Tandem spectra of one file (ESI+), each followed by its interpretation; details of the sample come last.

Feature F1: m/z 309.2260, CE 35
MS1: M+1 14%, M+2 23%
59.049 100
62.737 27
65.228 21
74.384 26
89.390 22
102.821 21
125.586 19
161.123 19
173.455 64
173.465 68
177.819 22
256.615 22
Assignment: Tentatively PPG (5), CC(O)COC(C)COC(C)COC(C)COC(C)CO (C15H32O6, [M+H]+). Some main peaks are unassigned, so the spectrum may be mixed. Elutes at 666 s.

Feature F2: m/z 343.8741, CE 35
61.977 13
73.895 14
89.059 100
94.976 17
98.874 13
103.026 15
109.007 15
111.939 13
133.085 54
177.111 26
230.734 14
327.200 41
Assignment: Unassigned. The spectrum may be mixed. Elutes at 667 s.

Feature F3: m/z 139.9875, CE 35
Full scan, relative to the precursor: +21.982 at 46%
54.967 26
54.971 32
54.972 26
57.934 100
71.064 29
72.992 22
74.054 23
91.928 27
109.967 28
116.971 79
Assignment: Likely inorganic or metal-containing ion. Estimated probability 0.65. Elutes at 668 s.

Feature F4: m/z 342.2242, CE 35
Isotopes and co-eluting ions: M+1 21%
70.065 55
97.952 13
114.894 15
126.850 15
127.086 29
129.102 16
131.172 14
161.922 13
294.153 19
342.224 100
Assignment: Unassigned. Elutes at 668 s.

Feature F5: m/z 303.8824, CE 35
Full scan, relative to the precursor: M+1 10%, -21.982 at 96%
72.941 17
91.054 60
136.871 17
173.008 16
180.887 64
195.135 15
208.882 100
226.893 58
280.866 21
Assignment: Likely inorganic or metal-containing ion. Estimated probability 0.80. Elutes at 669 s.

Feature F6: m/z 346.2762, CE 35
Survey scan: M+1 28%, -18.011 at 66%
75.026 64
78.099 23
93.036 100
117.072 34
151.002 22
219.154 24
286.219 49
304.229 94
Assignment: Mass differences fit C3H6 to 304.229. Candidate ion formulas, none certain: C19H40NO2S+ 0.36. Elutes at 669 s.

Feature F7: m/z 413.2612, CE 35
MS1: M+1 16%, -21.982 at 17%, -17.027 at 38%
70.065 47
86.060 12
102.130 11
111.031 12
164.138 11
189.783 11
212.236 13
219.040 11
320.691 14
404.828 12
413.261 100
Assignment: Unassigned. Elutes at 670 s.

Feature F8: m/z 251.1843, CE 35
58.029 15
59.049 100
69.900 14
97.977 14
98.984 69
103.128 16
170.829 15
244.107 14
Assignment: Ion formula probably C12H27O5+. This scan alone may not settle the call. Some main peaks are unassigned, so the spectrum may be mixed. The spectrum may be mixed. Elutes at 671 s.

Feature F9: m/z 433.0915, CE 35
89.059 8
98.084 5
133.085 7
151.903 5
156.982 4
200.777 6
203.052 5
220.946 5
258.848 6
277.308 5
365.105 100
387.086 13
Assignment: Mass differences fit CH2O2 to 387.086. Candidate ion formulas, none certain: C19H22NaO8S+ 0.44. Elutes at 671 s.

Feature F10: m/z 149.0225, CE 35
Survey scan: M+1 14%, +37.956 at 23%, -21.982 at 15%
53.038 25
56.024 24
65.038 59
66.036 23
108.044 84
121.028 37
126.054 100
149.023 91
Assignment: Composition C8H5O3+; not identified further. Some main peaks are unassigned, so the spectrum may be mixed. Elutes at 671 s.

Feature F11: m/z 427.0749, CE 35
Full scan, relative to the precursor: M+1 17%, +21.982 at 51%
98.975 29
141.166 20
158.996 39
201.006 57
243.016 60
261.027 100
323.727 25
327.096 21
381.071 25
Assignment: Ion formula probably C11H25O13P2+. Estimated probability 0.69. Elutes at 672 s.
Fragment ions: 158.996 C2H9O4P2+ | 201.006 C4H11O5P2+ | 243.016 C6H13O6P2+ (C5H12O7 lost) | 261.027 C6H15O7P2+ (C5H10O6 lost) | 327.096 C8H25O9P2+ (C3O4 lost)

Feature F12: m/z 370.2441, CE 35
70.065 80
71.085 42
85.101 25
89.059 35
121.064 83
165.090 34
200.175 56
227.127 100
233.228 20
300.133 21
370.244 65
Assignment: Unknown. The spectrum may be mixed. Elutes at 673 s.

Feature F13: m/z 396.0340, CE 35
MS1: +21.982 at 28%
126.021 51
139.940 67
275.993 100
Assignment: Likely inorganic or metal-containing ion. This scan alone may not settle the call. Estimated probability 0.78. Elutes at 673 s.

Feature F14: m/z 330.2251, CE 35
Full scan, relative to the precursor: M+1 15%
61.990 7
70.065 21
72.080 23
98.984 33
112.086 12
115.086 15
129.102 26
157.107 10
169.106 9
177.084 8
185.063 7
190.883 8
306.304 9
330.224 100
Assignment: No confident match or formula. Elutes at 673 s.

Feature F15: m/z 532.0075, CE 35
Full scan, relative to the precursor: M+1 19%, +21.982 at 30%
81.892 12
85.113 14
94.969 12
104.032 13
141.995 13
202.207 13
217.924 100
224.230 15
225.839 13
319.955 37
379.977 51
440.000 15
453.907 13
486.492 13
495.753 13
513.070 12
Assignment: Likely inorganic or metal-containing ion. Estimated probability 0.80. Elutes at 673 s.

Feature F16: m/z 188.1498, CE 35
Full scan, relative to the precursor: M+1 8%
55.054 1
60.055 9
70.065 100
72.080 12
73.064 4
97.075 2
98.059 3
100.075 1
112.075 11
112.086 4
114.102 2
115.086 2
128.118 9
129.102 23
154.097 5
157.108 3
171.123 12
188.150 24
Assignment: Tentatively 2-amino-5-(diaminomethylideneamino)-N-methylpentanamide, CNC(=O)C(N)CCCN=C(N)N (C7H17N5O, [M+H]+). Estimated probability 0.63. Elutes at 674 s.
Ranked candidates for C7H17N5O [M+H]+: 2-amino-5-(diaminomethylideneamino)-N-methylpentanamide, CNC(=O)C(N)CCCN=C(N)N: 0.63 | other: 0.37
Fragment ions: 70.065 C4H8N+ (C3H10N4O lost) | 72.080 C4H10N+ (C3H8N4O lost) | 73.064 C4H9O+ (C3H9N5 lost) | 112.086 C5H10N3+ (C2H8N2O lost) | 128.118 C6H14N3+ (CH4N2O lost) | 129.102 C6H13N2O+ (CH5N3 lost) | 171.123 C7H15N4O+ (NH3 lost) | 188.150 C7H18N5O+ precursor

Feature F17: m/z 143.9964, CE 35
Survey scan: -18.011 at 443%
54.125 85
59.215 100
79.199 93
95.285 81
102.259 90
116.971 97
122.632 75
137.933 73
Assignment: Likely inorganic or metal-containing ion. This scan alone may not settle the call. Estimated probability 0.78. Elutes at 675 s.

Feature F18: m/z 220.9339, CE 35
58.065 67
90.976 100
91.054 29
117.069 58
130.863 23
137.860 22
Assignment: Not annotated. Elutes at 675 s.

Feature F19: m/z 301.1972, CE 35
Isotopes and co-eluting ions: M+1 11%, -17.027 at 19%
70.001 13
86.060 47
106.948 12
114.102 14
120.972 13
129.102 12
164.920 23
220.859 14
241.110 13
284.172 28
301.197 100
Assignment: Composition C12H25N6O3+; not identified further. This scan alone may not settle the call. Elutes at 677 s.

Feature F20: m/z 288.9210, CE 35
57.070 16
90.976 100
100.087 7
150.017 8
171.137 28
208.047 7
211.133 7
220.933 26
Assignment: Unknown. Elutes at 678 s.

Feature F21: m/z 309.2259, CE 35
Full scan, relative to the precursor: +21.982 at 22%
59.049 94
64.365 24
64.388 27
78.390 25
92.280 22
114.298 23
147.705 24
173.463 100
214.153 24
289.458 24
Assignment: Ion formula probably C15H33O6+. This scan alone may not settle the call. Some main peaks are unassigned, so the spectrum may be mixed. Elutes at 679 s.

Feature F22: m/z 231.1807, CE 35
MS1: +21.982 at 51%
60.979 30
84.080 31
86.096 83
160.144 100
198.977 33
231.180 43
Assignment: Ion formula probably C10H23N4O2+. Estimated probability 0.79. Elutes at 679 s.
Ranked candidates for C10H22N4O2 [M+H]+: CC(N)C(=O)NCC(=O)NCCCCCN (in silico): 0.10 | other: 0.90
Fragment ions: 84.080 C5H10N+ (C5H13N3O2 lost) | 86.096 C5H12N+ (C5H11N3O2 lost) | 160.144 C7H18N3O+ (C3H5NO lost) | 231.180 C10H23N4O2+ precursor

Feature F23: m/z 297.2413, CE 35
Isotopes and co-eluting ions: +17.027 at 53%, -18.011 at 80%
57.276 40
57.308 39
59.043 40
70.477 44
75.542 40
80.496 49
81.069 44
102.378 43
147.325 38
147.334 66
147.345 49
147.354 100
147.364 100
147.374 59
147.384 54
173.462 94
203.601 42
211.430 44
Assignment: Composition C18H33O3+; not identified further. This scan alone may not settle the call. Some main peaks are unassigned, so the spectrum may be mixed. Elutes at 680 s.

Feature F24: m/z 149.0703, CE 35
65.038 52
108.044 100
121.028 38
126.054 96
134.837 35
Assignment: Ion formula probably C8H9N2O+. The spectrum may be mixed. Elutes at 681 s.

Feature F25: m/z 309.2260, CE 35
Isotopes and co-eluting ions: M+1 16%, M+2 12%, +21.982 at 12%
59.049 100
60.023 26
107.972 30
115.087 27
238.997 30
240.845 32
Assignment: Tentatively PPG (5), CC(O)COC(C)COC(C)COC(C)COC(C)CO (C15H32O6, [M+H]+). Some main peaks are unassigned, so the spectrum may be mixed. Elutes at 682 s.

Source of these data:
Organism: Homo sapiens
Mass spectrometer: Obitrap ID-X Tribrid
Sample: decomposition stage: Skeletonised; material: tibial bone; time: 834 days post-mortem; method: HILIC, positive ESI, metabolomics; clinical group: deceased body donor
Title: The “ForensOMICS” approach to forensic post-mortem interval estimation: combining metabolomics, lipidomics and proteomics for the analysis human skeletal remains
